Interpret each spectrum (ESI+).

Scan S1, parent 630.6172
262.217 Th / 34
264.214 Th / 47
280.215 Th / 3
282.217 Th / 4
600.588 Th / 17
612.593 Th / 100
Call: Best ion formula, uncertain: C42H80NO2+. A better scan would help confirm this. Much of the strong signal is not assigned to this ion. It comes off at 1473 s.

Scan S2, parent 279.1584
149.023 Th / 100 = C8H5O3+
262.180 Th / 4
Call: Ion C16H23O4+, likely [M+H]+ of C16H22O4; structure open. Likely class: Benzene and substituted derivatives. It comes off at 1491 s.
Candidates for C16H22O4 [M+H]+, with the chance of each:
Dibutyl phthalate, CCCCOC(=O)c1ccccc1C(=O)OCCCC: 0.27
Diisobutyl phthalate, CC(C)COC(=O)c1ccccc1C(=O)OCC(C)C: 0.07
Octyl hydrogen phthalate, CCCCCCCCOC(=O)c1ccccc1C(=O)O: 0.07
not listed: 0.59

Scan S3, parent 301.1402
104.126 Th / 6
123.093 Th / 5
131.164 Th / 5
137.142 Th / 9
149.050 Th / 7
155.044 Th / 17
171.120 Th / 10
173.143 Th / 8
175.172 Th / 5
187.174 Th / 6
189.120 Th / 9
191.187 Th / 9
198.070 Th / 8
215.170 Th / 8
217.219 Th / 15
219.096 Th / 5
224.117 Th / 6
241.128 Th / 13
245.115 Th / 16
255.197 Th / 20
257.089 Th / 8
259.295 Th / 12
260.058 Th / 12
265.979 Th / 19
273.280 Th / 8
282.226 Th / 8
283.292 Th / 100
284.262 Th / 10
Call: The ion is C16H22NaO4+. This ion alone may not settle the call. Much of the strong signal is not assigned to this ion. It comes off at 1514 s.

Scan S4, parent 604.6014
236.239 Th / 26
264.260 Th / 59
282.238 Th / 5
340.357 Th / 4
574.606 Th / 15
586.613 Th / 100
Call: Best ion formula, uncertain: C40H78NO2+. Much of the strong signal is not assigned to this ion. It comes off at 1478 s.

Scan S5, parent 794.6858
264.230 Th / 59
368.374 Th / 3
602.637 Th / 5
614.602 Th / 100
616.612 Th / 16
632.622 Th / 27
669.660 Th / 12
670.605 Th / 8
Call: Best ion formula, uncertain: C48H92NO7+. A better scan would help confirm this. It comes off at 1473 s.

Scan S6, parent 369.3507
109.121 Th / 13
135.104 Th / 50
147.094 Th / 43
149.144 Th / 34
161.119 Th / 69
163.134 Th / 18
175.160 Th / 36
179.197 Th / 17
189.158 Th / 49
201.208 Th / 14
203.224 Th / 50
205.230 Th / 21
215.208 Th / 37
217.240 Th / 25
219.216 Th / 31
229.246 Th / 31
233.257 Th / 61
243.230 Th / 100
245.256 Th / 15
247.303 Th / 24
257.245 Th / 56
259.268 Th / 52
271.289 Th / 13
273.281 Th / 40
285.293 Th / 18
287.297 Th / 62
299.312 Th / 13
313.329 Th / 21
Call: The ion is C27H45+. A better scan would help confirm this. Much of the strong signal is not assigned to this ion. It comes off at 1514 s.

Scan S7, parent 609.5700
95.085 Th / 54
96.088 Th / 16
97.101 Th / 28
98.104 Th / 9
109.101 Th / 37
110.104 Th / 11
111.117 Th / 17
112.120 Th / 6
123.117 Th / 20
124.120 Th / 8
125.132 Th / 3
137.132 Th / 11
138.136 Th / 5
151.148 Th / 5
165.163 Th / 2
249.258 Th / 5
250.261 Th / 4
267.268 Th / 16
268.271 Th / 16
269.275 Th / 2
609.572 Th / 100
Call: By mass alone: 151.148 C11H19+, 137.132 C10H17+, 125.132 C9H17+, 123.117 C9H15+, 111.117 C8H15+, 109.101 C8H13+, 97.101 C7H13+, 95.085 C7H11+. Formula candidates: C41H73N2O+ (score 0.17, explains 63%). It comes off at 1503 s.

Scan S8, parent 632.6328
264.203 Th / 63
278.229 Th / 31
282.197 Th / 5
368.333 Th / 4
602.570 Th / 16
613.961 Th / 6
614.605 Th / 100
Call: Best ion formula, uncertain: C42H82NO2+. A better scan would help confirm this. Much of the strong signal is not assigned to this ion. It comes off at 1509 s.

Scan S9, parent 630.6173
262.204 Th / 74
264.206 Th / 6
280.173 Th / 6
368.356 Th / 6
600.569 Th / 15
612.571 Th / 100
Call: The ion is C42H80NO2+. A better scan would help confirm this. Much of the strong signal is not assigned to this ion. It comes off at 1483 s.

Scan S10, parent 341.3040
95.085 Th / 15 = C7H11+
97.101 Th / 8 = C7H13+
103.075 Th / 2 = C5H11O2+
109.101 Th / 11 = C8H13+
111.117 Th / 4 = C8H15+
117.090 Th / 1 = C6H13O2+
121.101 Th / 1 = C9H13+
123.117 Th / 6 = C9H15+
125.096 Th / 1 = C8H13O+
137.133 Th / 2 = C10H17+
139.111 Th / 1 = C9H15O+
145.123 Th / 1 = C8H17O2+
151.148 Th / 1 = C11H19+
159.137 Th / 1 = C9H19O2+
187.168 Th / 1
201.186 Th / 1
209.078 Th / 1
229.217 Th / 1
249.259 Th / 1
267.268 Th / 2 = C18H35O+ loss of C3H6O2
285.279 Th / 12 = C18H37O2+ loss of C3H4O
341.305 Th / 100 = C21H41O3+ precursor
Call: Probably MG 18:0, C21H42O4, as [M+H-H2O]+. It comes off at 1506 s.

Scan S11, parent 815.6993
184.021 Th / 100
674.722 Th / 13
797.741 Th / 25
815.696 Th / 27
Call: Best ion formula, uncertain: C47H96N2O6P+. A better scan would help confirm this. Much of the strong signal is not assigned to this ion. It comes off at 1513 s.

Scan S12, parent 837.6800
146.982 Th / 11 = C2H5NaO4P+
654.616 Th / 100
778.608 Th / 35 = C44H86NNaO6P+ loss of C3H9N
837.682 Th / 4 = C47H95N2NaO6P+ precursor
Call: Probably SM 42:1;O2, C47H95N2O6P, as [M+Na]+. It comes off at 1475 s.

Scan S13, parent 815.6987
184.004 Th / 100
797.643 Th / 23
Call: Best ion formula, uncertain: C47H96N2O6P+. It comes off at 1491 s.

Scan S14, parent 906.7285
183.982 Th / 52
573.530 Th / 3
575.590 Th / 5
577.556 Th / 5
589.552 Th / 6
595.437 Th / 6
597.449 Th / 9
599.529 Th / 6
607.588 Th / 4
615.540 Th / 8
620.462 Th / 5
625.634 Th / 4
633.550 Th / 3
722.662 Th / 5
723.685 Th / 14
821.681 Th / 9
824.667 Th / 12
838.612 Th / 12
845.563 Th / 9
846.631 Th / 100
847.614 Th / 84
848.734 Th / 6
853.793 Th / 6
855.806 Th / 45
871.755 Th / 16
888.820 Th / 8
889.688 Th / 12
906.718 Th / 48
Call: Best ion formula, uncertain: C54H101NO7P+. A better scan would help confirm this. Much of the strong signal is not assigned to this ion. It comes off at 1497 s.

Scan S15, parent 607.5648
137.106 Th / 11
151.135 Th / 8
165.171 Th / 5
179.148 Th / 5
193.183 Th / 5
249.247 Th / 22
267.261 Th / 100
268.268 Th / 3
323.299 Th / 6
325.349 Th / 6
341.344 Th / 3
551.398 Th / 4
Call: The ion is C39H75O4+. A better scan would help confirm this. It comes off at 1499 s.

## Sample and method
Instrument: LTQ Velos ETD
Method: LC-MS/MS lipidomics, positive mode
Run type: pooled QC
Data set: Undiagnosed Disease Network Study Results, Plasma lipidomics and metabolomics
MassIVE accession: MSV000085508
